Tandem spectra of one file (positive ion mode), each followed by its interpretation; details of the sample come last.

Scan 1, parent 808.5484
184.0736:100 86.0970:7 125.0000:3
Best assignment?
Best ion formula, uncertain: C45H79NO9P+. RT 497 s.
Peak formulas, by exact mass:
m/z 86.0970 C5H12N+
m/z 184.0736 C5H15NO4P+

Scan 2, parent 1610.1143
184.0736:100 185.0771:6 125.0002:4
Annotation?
Best ion formula, uncertain: C90H160N2NaO16P2+. RT 525 s.

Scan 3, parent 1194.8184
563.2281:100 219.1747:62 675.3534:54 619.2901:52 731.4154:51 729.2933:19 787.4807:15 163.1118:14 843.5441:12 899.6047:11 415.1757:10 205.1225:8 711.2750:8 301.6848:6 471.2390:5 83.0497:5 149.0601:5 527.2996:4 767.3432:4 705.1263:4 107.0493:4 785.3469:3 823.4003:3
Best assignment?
Best ion formula, uncertain: C73H112NO12+. RT 547 s.

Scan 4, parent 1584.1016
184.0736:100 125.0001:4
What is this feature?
Best ion formula, uncertain: C90H157N2O16P2+. RT 541 s.
Peak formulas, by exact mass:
m/z 184.0736 C5H15NO4P+

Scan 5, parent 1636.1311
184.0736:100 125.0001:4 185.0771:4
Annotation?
Best ion formula, uncertain: C94H161N2O16P2+. RT 543 s.
Peak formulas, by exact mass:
m/z 125.0001 C2H6O4P+
m/z 184.0736 C5H15NO4P+

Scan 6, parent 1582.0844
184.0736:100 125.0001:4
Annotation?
Likely the lipid PC 36:5 (C44H78NO8P, [2M+Na]+). Another ion of the same compound would help confirm this. RT 507 s.

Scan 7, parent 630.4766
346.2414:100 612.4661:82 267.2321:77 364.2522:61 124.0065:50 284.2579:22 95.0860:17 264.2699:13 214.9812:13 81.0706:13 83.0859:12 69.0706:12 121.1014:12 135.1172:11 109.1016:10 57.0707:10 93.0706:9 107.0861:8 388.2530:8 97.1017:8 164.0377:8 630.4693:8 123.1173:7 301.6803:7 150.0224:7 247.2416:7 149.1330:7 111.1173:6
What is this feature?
[M+H]+ of C35H67NO6S; a weak lead is CCCCCCC=CCCCCCCCCC(O)C(=O)NC(CS(=O)(=O)O)C(O)C=CCCCCCCCCCCCC or something close to it. Class: Fatty Acyls. RT 497 s.
Peak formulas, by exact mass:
m/z 57.0707 C4H9+
m/z 69.0706 C5H9+
m/z 81.0706 C6H9+
m/z 83.0859 C6H11+
m/z 93.0706 C7H9+
m/z 95.0860 C7H11+
m/z 97.1017 C7H13+
m/z 107.0861 C8H11+
m/z 109.1016 C8H13+
m/z 111.1173 C8H15+
m/z 121.1014 C9H13+
m/z 123.1173 C9H15+
m/z 124.0065 C2H6NO3S+
m/z 135.1172 C10H15+
m/z 149.1330 C11H17+
m/z 150.0224 C4H8NO3S+
m/z 164.0377 C5H10NO3S+
m/z 264.2699 C18H34N+
m/z 267.2321 C17H31O2+
m/z 346.2414 C18H36NO3S+
m/z 364.2522 C18H38NO4S+
m/z 388.2530 C20H38NO4S+
m/z 612.4661 C35H66NO5S+ loss of H2O

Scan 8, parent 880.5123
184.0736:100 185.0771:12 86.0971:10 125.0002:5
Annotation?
Best ion formula, uncertain: C48H76NNaO10P+. Another ion of the same compound would help confirm this. The spectrum may be mixed. RT 515 s.
Peak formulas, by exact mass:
m/z 86.0971 C5H12N+

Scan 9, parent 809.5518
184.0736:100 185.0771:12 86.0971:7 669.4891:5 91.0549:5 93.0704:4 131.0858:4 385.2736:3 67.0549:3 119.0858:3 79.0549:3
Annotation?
Best ion formula, uncertain: C45H79NO9P+. RT 495 s.

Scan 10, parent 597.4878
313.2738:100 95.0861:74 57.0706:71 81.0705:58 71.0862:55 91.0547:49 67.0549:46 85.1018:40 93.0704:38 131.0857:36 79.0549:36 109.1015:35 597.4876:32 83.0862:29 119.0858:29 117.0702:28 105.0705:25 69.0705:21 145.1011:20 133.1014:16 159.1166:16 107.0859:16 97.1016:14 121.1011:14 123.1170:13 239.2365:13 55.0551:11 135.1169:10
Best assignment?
Ion formula C39H65O4+; adduct and structure open. RT 512 s.
Peak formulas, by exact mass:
m/z 55.0551 C4H7+
m/z 57.0706 C4H9+
m/z 67.0549 C5H7+
m/z 69.0705 C5H9+
m/z 71.0862 C5H11+
m/z 79.0549 C6H7+
m/z 81.0705 C6H9+
m/z 83.0862 C6H11+
m/z 85.1018 C6H13+
m/z 91.0547 C7H7+
m/z 93.0704 C7H9+
m/z 95.0861 C7H11+
m/z 97.1016 C7H13+
m/z 105.0705 C8H9+
m/z 107.0859 C8H11+
m/z 109.1015 C8H13+
m/z 117.0702 C9H9+
m/z 119.0858 C9H11+
m/z 121.1011 C9H13+
m/z 123.1170 C9H15+
m/z 131.0857 C10H11+
m/z 133.1014 C10H13+
m/z 135.1169 C10H15+
m/z 145.1011 C11H13+
m/z 159.1166 C12H15+
m/z 597.4876 C39H65O4+ (precursor)

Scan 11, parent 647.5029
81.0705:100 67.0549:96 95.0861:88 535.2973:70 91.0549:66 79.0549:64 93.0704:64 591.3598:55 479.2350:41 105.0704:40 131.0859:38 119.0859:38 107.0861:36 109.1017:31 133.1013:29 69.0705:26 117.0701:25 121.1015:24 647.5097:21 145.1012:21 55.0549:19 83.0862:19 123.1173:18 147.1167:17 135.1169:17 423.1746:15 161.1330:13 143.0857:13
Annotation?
Ion C43H67O4+, likely [M+H-H2O]+ of C43H68O5; structure open. RT 495 s.
Peak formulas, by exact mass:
m/z 55.0549 C4H7+
m/z 67.0549 C5H7+
m/z 69.0705 C5H9+
m/z 79.0549 C6H7+
m/z 81.0705 C6H9+
m/z 83.0862 C6H11+
m/z 91.0549 C7H7+
m/z 93.0704 C7H9+
m/z 95.0861 C7H11+
m/z 105.0704 C8H9+
m/z 107.0861 C8H11+
m/z 109.1017 C8H13+
m/z 117.0701 C9H9+
m/z 119.0859 C9H11+
m/z 121.1015 C9H13+
m/z 123.1173 C9H15+
m/z 131.0859 C10H11+
m/z 133.1013 C10H13+
m/z 135.1169 C10H15+
m/z 143.0857 C11H11+
m/z 145.1012 C11H13+
m/z 147.1167 C11H15+
m/z 161.1330 C12H17+
m/z 647.5097 C43H67O4+ (precursor)

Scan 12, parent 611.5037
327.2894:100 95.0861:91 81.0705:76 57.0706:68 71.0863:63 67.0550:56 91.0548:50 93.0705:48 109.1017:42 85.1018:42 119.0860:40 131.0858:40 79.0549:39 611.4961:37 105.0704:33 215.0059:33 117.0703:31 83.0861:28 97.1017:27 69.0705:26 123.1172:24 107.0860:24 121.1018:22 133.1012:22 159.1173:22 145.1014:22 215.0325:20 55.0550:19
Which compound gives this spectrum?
Best ion formula, uncertain: C40H67O4+. RT 543 s.
Peak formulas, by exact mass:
m/z 55.0550 C4H7+
m/z 57.0706 C4H9+
m/z 67.0550 C5H7+
m/z 69.0705 C5H9+
m/z 71.0863 C5H11+
m/z 79.0549 C6H7+
m/z 81.0705 C6H9+
m/z 83.0861 C6H11+
m/z 85.1018 C6H13+
m/z 91.0548 C7H7+
m/z 93.0705 C7H9+
m/z 95.0861 C7H11+
m/z 97.1017 C7H13+
m/z 105.0704 C8H9+
m/z 107.0860 C8H11+
m/z 109.1017 C8H13+
m/z 117.0703 C9H9+
m/z 119.0860 C9H11+
m/z 121.1018 C9H13+
m/z 123.1172 C9H15+
m/z 131.0858 C10H11+
m/z 133.1012 C10H13+
m/z 145.1014 C11H13+
m/z 159.1173 C12H15+

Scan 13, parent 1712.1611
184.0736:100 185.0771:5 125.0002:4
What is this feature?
Likely the lipid PC 42:9 (C50H82NO8P, [2M+H]+). Another ion of the same compound would help confirm this. RT 544 s.
Peak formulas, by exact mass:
m/z 184.0736 C5H15NO4P+

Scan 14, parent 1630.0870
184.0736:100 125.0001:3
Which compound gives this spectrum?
Likely the lipid PC 38:7 (C46H78NO8P, [2M+Na]+). Another ion of the same compound would help confirm this. RT 489 s.

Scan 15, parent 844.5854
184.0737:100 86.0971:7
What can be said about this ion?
Best ion formula, uncertain: C49H83NO8P+. Class: Glycerophospholipids. RT 487 s.
Peak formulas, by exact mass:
m/z 86.0971 C5H12N+
m/z 184.0737 C5H15NO4P+

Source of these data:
Sample origin: Danio rerio
Acquired on: Thermo Q Exactive HF-X Orbitrap
Run details: material: muscle; time: 4 weeks; method: reversed phase C18, positive/negative switching, lipidomics; genotype: wild type; chromatography: Reversed phase; ACQUITY UPLC BEH C18 (100 x 2.1mm,1.7um)
Project: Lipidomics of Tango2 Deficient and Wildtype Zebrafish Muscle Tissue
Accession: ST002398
